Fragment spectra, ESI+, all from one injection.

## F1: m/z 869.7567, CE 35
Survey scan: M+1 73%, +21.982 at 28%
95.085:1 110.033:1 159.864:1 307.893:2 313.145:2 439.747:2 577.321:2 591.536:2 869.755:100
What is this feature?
The ion is C54H102NaO6+. A better scan would help confirm this. Observed at 13.1 min.

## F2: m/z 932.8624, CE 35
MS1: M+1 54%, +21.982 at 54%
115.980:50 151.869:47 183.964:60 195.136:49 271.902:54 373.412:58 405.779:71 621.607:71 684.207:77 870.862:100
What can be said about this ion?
Ion formula probably C59H114NO6+. Much of the strong signal is not assigned to this ion. Observed at 13.1 min.

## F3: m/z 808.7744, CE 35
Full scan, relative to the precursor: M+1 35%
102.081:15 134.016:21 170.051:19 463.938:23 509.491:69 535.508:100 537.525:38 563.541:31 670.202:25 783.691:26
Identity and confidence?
Ion formula probably C51H102NO5+. Observed at 13.1 min.

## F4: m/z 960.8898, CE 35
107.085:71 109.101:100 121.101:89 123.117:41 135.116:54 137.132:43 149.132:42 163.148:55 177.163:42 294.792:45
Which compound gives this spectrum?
Low-mass fragments fit 163.148 C12H19+, 149.132 C11H17+, 137.132 C10H17+, 135.116 C10H15+, 123.117 C9H15+, 121.101 C9H13+, 109.101 C8H13+, 107.085 C8H11+. Observed at 13.2 min.

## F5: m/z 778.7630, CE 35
87.044:16[C4H7O2+] 89.059:64 97.101:18[C7H13+] 133.085:57 177.111:27 521.493:100[C34H65O3+] 533.490:32 555.220:17 598.841:15 645.768:14
Best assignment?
Ion formula probably C50H100NO4+. This ion alone may not settle the call. Confidence 0.66. The spectrum may be mixed. Observed at 13.2 min.

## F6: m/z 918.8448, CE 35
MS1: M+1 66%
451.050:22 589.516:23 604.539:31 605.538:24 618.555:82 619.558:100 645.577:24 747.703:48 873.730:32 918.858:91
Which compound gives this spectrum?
The ion is C58H112NO6+. Observed at 13.2 min.

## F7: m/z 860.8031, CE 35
133.085:91 177.111:61 341.341:37[C22H45O2+] 487.176:33 561.523:100[C37H69O3+] 563.539:43[C37H71O3+] 575.505:33 589.555:61[C39H73O3+] 631.298:31 843.640:50
Identity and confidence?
Ion formula probably C55H106NO5+. A better scan would help confirm this. Confidence 0.75. Observed at 13.2 min.

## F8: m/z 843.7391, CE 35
89.059:31 97.101:5[C7H13+] 103.981:4 117.091:8[C6H13O2+] 133.085:21 177.112:8 221.137:8 697.418:8 796.677:8 843.738:100[C52H100NaO6+ precursor]
What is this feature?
Ion formula probably C52H100NaO6+. The spectrum may be mixed. Observed at 13.2 min.

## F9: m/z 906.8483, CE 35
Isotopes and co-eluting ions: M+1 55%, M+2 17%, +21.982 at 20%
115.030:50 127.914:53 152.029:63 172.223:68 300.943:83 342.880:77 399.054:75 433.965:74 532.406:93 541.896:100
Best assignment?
Ion formula probably C57H112NO6+. A better scan would help confirm this. Much of the strong signal is not assigned to this ion. Observed at 13.2 min.

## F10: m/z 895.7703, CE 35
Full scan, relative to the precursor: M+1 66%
95.085:2[C7H11+] 122.048:2 170.060:2 177.850:2 432.146:2 471.305:2 613.513:3[C38H70NaO4+] 625.515:4[C39H70NaO4+] 895.769:100[C56H104NaO6+ precursor]
Annotation?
Likely formula C56H104O6 ([M+Na]+, ion C56H104NaO6+). Likely class: Glycerolipids. A better scan would help confirm this. Confidence 0.91. Observed at 13.2 min.

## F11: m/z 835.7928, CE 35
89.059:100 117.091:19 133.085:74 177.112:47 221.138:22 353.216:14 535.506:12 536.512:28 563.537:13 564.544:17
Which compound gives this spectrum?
Ion formula probably C53H104NO5+. The spectrum may be mixed. Observed at 13.2 min.

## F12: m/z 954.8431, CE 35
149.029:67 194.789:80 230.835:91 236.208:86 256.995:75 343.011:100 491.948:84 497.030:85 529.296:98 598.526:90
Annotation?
Ion formula probably C61H112NO6+. A better scan would help confirm this. Much of the strong signal is not assigned to this ion. Observed at 13.2 min.

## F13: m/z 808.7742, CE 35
95.085:13[C7H11+] 121.906:11 228.159:13[C12H22NO3+] 282.272:15 351.063:18 403.281:16 410.448:17 537.487:100[C34H65O4+] 551.502:45[C35H67O4+] 677.439:16
What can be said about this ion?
Ion formula probably C51H102NO5+. Confidence 0.65. Observed at 13.2 min.

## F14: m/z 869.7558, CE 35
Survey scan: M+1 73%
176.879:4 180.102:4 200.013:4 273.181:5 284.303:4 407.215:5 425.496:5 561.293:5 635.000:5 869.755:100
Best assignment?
Ion formula probably C56H101O6+. A better scan would help confirm this. Observed at 13.2 min.

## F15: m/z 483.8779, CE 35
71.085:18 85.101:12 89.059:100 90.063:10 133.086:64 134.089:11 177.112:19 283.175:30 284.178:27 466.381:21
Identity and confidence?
Low-mass fragments fit 89.059 C4H9O2+, 85.101 C6H13+, 71.085 C5H11+. The spectrum may be mixed. Observed at 13.2 min.

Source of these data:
Organism or sample type: Homo sapiens
Instrument: Obitrap ID-X Tribrid
Time: 219 days post-mortem
Decomposition stage: Skeletonised
Clinical group: deceased body donor
Material: tibial bone
Method: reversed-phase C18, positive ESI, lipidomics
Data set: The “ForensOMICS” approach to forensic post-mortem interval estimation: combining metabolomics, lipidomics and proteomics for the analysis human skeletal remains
